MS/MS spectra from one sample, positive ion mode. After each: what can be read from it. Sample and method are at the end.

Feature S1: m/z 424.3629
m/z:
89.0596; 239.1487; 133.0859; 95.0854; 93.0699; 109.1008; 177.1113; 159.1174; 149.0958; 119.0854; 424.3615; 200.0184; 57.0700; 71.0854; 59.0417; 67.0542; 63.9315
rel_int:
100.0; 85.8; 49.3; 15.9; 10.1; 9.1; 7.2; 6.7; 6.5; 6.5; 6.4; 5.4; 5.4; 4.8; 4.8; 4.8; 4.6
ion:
-; C10H23O6+; -; C7H11+; C7H9+; C8H13+; -; C12H15+; C10H13O+; C9H11+; C22H50NO6+ precursor; -; C4H9+; C5H11+; -; C5H7+; -
Likely Laureth-5, CCCCCCCCCCCCOCCOCCOCCOCCOCCO or a close isomer (C22H46O6, [M+NH4]+). Class: Organooxygen compounds. Retention time: 487 s.
Ranked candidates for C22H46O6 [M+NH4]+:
Laureth-5, CCCCCCCCCCCCOCCOCCOCCOCCOCCO 18%
CCCCCCCCCCC(C)OCCOCCOCCOCCOCCO 8%
CCCCCCCCCC(CC)OCCOCCOCCOCCOCCO 5%
not listed 69%

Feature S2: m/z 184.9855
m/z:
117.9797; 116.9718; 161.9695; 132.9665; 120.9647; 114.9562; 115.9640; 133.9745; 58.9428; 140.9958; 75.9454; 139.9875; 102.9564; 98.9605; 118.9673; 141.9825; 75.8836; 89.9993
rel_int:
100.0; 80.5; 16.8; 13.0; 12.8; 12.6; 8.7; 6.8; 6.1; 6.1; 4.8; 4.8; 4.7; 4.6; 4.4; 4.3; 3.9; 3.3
Likely inorganic or metal-containing ion. Retention time: 497 s.

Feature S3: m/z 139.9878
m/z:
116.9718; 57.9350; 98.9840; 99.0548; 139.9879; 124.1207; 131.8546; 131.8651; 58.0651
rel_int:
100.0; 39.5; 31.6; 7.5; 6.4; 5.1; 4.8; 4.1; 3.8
Likely inorganic or metal-containing ion. Retention time: 487 s.

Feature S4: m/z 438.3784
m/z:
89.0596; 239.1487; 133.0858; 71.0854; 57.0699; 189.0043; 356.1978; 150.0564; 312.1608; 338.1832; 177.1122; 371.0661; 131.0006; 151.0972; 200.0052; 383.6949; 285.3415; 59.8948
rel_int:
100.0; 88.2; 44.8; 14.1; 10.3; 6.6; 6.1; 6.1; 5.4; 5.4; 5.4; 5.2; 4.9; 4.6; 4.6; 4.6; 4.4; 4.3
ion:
-; C10H23O6+; -; C5H11+; C4H9+; -; -; -; -; -; -; -; -; C6H15O4+; -; -; -; -
C23H52NO6+; most likely C23H48O6 as [M+NH4]+. No structure assigned. Class: Organooxygen compounds. Retention time: 504 s.
Ranked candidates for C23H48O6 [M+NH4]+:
2-[2-[2-[2-(2-tridecoxyethoxy)ethoxy]ethoxy]ethoxy]ethanol, CCCCCCCCCCCCCOCCOCCOCCOCCOCCO 20%
CCCCCCCCCCCC(C)OCCOCCOCCOCCOCCO (in silico) 11%
not listed 69%

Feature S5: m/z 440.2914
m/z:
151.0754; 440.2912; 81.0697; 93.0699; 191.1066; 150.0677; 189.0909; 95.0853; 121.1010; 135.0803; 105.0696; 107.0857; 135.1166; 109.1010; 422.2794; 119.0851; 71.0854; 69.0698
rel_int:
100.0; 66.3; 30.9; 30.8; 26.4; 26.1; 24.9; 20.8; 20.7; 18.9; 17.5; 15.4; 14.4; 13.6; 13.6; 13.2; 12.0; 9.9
Tentative formulas, best first: C24H43NO4P+ (score 0.55, explains 96%); C26H38N3O3+ (score 0.43, explains 100%). The first would be C24H42NO4P as [M+H]+. If C24H43NO4P+: assigned ions: 135.1166 C10H15+, 135.0803 C9H11O+, 121.1010 C9H13+, 119.0851 C9H11+, 109.1010 C8H13+, 107.0857 C8H11+, 105.0696 C8H9+, 95.0853 C7H11+, 93.0699 C7H9+, 81.0697 C6H9+, 71.0854 C5H11+, 69.0698 C5H9+. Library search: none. Retention time: 493 s.

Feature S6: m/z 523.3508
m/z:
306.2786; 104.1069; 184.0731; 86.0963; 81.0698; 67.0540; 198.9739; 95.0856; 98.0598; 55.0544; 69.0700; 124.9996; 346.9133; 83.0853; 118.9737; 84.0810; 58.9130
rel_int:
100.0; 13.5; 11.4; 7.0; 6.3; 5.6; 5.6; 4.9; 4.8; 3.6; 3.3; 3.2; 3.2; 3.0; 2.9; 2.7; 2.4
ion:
C20H36NO+; C5H14NO+; C5H15NO4P+; C5H12N+; C6H9+; C5H7+; -; C7H11+; C5H8NO+; -; -; -; -; -; -; -; -
Best ion formula, uncertain: C25H52N2O7P+. This ion alone may not settle the call. Retention time: 495 s.

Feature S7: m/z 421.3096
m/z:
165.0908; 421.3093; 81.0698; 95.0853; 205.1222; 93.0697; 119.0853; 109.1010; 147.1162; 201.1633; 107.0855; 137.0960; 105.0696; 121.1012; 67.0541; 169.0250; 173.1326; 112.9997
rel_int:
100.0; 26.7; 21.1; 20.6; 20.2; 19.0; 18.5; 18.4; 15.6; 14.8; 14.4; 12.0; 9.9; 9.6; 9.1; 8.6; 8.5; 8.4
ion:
C10H13O2+; C29H41O2+ precursor; C6H9+; C7H11+; C13H17O2+; C7H9+; C9H11+; C8H13+; C11H15+; C15H21+; C8H11+; C9H13O+; C8H9+; C9H13+; C5H7+; -; C13H17+; -
Best ion formula, uncertain: C29H41O2+. Retention time: 488 s.
Ranked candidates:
CC(C)=CCCC(C)=CC=CC(C)=CC=CC1(C)CCc2c(C)c(O)c(C)c(C)c2O1 as [M+H]+ 19%
COc1cc(C)c(OC)c(CC=C(C)CC(O)C=C(C)CCC=C(C)C(O)CC=C(C)C)c1 as [M+H-2H2O]+ (in silico) 5%
CC(=CCCC(C)=CCCC1(C)CCc2c(C)c(O)c(C)c(C)c2O1)CCC=C(CO)CO as [M+H-2H2O]+ 3%
not listed 73%

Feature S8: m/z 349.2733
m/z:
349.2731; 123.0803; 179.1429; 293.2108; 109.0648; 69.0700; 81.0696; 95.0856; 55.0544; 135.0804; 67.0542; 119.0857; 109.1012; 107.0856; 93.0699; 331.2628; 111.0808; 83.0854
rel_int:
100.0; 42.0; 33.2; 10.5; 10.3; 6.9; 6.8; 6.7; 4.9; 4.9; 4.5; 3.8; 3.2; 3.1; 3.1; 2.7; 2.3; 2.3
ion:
C22H37O3+ precursor; C8H11O+; C12H19O+; C18H29O3+; C7H9O+; C5H9+; C6H9+; C7H11+; C4H7+; C9H11O+; C5H7+; C9H11+; C8H13+; C8H11+; C7H9+; C22H35O2+; C7H11O+; C6H11+
[M+H]+ of C22H36O3; a weak lead is 12,15-Epoxy-13,14-dimethyleicosa-10,12,14-trienoic acid, CCCCCc1oc(C=CCCCCCCCCC(=O)O)c(C)c1C or something close to it. Retention time: 502 s.
Ranked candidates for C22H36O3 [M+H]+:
12,15-Epoxy-13,14-dimethyleicosa-10,12,14-trienoic acid, CCCCCc1oc(C=CCCCCCCCCC(=O)O)c(C)c1C 54%
not listed 46%

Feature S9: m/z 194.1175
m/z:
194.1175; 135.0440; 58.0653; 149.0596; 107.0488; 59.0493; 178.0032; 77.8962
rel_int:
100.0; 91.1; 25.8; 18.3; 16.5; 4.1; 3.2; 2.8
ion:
C11H16NO2+ precursor; C8H7O2+; C3H8N+; C9H9O2+; C7H7O+; C3H7O+; -; -
Tentatively (4-carboxyphenyl)methyl-trimethylazanium, C[N+](C)(C)Cc1ccc(C(=O)O)cc1 (C11H16NO2, [M]+). Retention time: 489 s.
Ranked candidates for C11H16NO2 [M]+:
(4-carboxyphenyl)methyl-trimethylazanium, C[N+](C)(C)Cc1ccc(C(=O)O)cc1 56%
(3-carboxyphenyl)methyl-trimethylazanium, C[N+](C)(C)Cc1cccc(C(=O)O)c1 6%
not listed 38%

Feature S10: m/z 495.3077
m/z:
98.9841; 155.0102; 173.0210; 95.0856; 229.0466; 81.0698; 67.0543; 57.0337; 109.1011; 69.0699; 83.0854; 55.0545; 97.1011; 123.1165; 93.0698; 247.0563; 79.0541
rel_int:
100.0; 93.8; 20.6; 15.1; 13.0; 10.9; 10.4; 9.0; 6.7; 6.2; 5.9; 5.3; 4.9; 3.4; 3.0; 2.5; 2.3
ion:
H4O4P+; C3H8O5P+; C3H10O6P+; C7H11+; C6H14O7P+; C6H9+; C5H7+; C3H5O+; C8H13+; C5H9+; C6H11+; C4H7+; C7H13+; -; -; -; -
C24H48O8P+; most likely C24H47O8P as [M+H]+. No structure assigned. Class: Glycerophospholipids. Retention time: 494 s.

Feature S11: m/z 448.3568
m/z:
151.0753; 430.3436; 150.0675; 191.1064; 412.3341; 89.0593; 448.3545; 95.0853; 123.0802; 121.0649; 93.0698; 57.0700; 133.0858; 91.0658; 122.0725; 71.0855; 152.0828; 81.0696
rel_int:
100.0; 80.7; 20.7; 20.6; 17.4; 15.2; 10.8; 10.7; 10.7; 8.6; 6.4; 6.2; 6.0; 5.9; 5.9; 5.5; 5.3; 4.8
Low-mass fragments fit 133.0858 C6H13O3+, 123.0802 C8H11O+, 121.0649 C8H9O+, 95.0853 C7H11+, 93.0698 C7H9+, 89.0593 C4H9O2+, 71.0855 C5H11+, 57.0700 C4H9+. Often a marker: 89.0593 (polyethylene glycol unit); isomers are possible. Formula: undetermined. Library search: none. Retention time: 498 s.

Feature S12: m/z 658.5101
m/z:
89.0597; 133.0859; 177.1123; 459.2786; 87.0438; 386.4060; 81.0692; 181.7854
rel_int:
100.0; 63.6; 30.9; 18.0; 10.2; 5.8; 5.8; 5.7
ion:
C4H9O2+; C6H13O3+; C8H17O4+; C20H43O11+; C4H7O2+; -; C6H9+; -
C33H72NO11+; most likely C33H68O11 as [M+NH4]+. No structure assigned. Class: Organooxygen compounds. Retention time: 502 s.
Ranked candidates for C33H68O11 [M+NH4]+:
C13-Alcohol-10-ethoxylate, CCCCCCCCCCCCCOCCOCCOCCOCCOCCOCCOCCOCCOCCOCCO 23%
CCCCCCCCCCCC(C)OCCOCCOCCOCCOCCOCCOCCOCCOCCOCCO 20%
CC(C)CCCCCCCCCCOCCOCCOCCOCCOCCOCCOCCOCCOCCOCCO 5%
not listed 52%

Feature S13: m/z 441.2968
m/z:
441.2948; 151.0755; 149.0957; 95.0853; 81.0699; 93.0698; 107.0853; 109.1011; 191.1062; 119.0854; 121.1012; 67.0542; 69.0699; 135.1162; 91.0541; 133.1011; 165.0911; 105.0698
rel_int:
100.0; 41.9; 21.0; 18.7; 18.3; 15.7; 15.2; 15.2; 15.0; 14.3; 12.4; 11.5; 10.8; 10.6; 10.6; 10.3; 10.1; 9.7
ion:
C26H42NaO4+ precursor; C9H11O2+; C10H13O+; C7H11+; C6H9+; C7H9+; C8H11+; C8H13+; C12H15O2+; C9H11+; C9H13+; C5H7+; C5H9+; C10H15+; C7H7+; C10H13+; C10H13O2+; C8H9+
Tentatively Maxacalcitol, C=C1C(=CC=C2CCCC3(C)C2CCC3C(C)OCCC(C)(C)O)CC(O)CC1O (C26H42O4, [M+Na]+). A better scan would help confirm this. Retention time: 492 s.
Ranked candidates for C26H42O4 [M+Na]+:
Maxacalcitol, C=C1C(=CC=C2CCCC3(C)C2CCC3C(C)OCCC(C)(C)O)CC(O)CC1O 54%
CCC1C(=O)C2C3CCC(C(C)CCC(=O)O)C3(C)CCC2C2(C)CCC(O)CC12 7%
C=C1C(=CC=C2CCCC3(C)C2CCC3C(C)COCC(C)(C)O)CC(O)CC1O 4%
CC1OC(O)C2C1C(O)CC1C3(C)CCC4C(C)(C)CCCC4(C)C3CC(=O)C21C 3%
not listed 32%

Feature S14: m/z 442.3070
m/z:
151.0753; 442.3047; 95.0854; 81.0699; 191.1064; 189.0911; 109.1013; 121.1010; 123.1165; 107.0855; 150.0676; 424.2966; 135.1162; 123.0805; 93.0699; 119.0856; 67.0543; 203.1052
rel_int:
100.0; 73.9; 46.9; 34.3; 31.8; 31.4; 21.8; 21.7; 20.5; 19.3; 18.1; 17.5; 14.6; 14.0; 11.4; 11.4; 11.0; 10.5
Losses from the precursor: H2O to 424.2966. Tentative formulas, best first: C26H40N3O3+ (score 0.68, explains 100%). The first would be C26H39N3O3 as [M+H]+. If C26H40N3O3+: fragments: 424.2966 C26H38N3O2+, 191.1064 C12H15O2+, 189.0911 C12H13O2+, 151.0753 C9H11O2+, 135.1162 C10H15+, 123.1165 C9H15+, 123.0805 C8H11O+, 121.1010 C9H13+, 119.0856 C9H11+, 109.1013 C8H13+, 107.0855 C8H11+, 95.0854 C7H11+, 93.0699 C7H9+, 81.0699 C6H9+, 67.0543 C5H7+. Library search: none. Retention time: 497 s.

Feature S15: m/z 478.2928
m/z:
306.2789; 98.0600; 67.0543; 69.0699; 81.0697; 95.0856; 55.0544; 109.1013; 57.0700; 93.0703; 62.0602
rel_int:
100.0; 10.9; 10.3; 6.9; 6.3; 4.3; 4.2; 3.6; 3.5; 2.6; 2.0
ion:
C20H36NO+; C5H8NO+; C5H7+; C5H9+; C6H9+; C7H11+; C4H7+; -; -; -; -
Likely GP-NAE 18:2, CCCCCC=CCC=CCCCCCCCC(=O)NCCOP(=O)(O)OCC(O)CO or a close isomer (C23H44NO7P, [M+H]+). Class: Glycerophospholipids. Retention time: 503 s.
Ranked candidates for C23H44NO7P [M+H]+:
GP-NAE 18:2, CCCCCC=CCC=CCCCCCCCC(=O)NCCOP(=O)(O)OCC(O)CO 73%
not listed 27%

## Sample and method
Species: Mus musculus
Instrument: Q Exactive
This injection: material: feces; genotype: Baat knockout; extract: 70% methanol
Data set: BAAT knockout mouse metabolome
